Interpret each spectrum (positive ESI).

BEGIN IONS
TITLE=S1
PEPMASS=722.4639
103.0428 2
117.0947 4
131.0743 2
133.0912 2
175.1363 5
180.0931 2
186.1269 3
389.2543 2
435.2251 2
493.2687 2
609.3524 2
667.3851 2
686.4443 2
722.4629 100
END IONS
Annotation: Mass differences fit 2 H2O to 686.4443. tR 7.9 min.

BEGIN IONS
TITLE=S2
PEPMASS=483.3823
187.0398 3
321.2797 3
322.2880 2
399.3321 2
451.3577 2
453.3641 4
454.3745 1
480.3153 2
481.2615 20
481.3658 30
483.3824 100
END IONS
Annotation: Best ion formula, uncertain: C30H52NaO3+. A better scan would help confirm this. tR 8.1 min.

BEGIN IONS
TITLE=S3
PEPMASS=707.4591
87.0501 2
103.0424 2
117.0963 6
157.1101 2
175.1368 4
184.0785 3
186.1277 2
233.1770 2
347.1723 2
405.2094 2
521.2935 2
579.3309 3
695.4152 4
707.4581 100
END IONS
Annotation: Best ion formula, uncertain: C34H68NaO13+. A better scan would help confirm this. tR 8.1 min.

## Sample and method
Organism: Mus musculus
Instrument: impact
Preparation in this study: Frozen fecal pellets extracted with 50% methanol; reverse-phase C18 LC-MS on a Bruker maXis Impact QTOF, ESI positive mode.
Study design: Fecal metabolomics of mice infected with Trypanosoma cruzi (Chagas disease model) compared with uninfected mice. Feces were collected repeatedly from before infection up to 90 days post-infection.
Sample metadata: extract: 50% methanol; treatment: Trypanosoma cruzi infection (CL+Luc); infection phase: post; method: LC-MS C18 positive ESI, maXis Impact; time: day 35 post-infection; material: feces; latitude and longitude as deposited: 32.84 N, 117.26 W; health: Chagas disease (infected)
Keywords: Chagas, fecal, Trypanosoma cruzi
